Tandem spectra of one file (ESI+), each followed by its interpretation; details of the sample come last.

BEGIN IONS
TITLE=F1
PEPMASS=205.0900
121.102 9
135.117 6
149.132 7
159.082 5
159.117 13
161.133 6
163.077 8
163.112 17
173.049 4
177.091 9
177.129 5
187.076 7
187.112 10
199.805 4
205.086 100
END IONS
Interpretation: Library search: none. Formula: undetermined. RT = 11.6 min

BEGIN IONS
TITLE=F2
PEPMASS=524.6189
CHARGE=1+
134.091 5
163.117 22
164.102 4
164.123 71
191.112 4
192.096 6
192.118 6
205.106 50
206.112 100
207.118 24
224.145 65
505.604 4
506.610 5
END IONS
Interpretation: Likely inorganic or metal-containing ion. This scan alone may not settle the call. RT = 11.8 min

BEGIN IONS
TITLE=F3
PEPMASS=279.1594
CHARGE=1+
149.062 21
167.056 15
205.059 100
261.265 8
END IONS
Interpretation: The ion is C16H23O4+. This scan alone may not settle the call. Much of the strong signal is not assigned to this ion. RT = 11.9 min

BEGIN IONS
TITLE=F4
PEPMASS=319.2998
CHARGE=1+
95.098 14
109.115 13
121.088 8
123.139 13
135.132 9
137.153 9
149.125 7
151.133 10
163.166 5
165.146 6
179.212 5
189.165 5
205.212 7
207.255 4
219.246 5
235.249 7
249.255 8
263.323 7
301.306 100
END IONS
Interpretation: The ion is C22H39O+. This scan alone may not settle the call. Much of the strong signal is not assigned to this ion. RT = 11.9 min

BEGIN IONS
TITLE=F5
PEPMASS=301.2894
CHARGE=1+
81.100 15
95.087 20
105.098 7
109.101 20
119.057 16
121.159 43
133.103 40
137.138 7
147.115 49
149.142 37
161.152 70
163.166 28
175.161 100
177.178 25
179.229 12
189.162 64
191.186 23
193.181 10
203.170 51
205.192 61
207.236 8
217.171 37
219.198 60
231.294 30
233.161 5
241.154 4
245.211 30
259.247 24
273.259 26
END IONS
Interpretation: The ion is C22H37+. This scan alone may not settle the call. RT = 11.9 min

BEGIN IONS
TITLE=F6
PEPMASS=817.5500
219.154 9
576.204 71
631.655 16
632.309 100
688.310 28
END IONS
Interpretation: Tentative composition C48H73N4O7+. This scan alone may not settle the call. Much of the strong signal is not assigned to this ion. RT = 12.0 min

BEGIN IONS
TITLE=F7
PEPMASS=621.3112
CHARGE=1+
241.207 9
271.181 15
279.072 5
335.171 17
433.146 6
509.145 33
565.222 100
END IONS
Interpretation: The ion is C33H51O7P2+. This scan alone may not settle the call. Much of the strong signal is not assigned to this ion. RT = 12.0 min

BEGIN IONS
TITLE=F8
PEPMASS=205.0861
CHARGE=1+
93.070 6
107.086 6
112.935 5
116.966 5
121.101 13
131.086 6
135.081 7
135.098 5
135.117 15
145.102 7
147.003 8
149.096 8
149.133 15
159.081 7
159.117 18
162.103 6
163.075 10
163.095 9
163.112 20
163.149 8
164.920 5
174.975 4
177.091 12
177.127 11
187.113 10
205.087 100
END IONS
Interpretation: Tentative composition C12H13O3+. This scan alone may not settle the call. RT = 12.2 min

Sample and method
Organism or sample type: Homo sapiens
Instrument: LTQ Velos ETD
Run details: material: cerebrospinal fluid; clinical group: reference population, no known metabolic disease; method: LC-MS/MS lipidomics, positive mode
Dataset: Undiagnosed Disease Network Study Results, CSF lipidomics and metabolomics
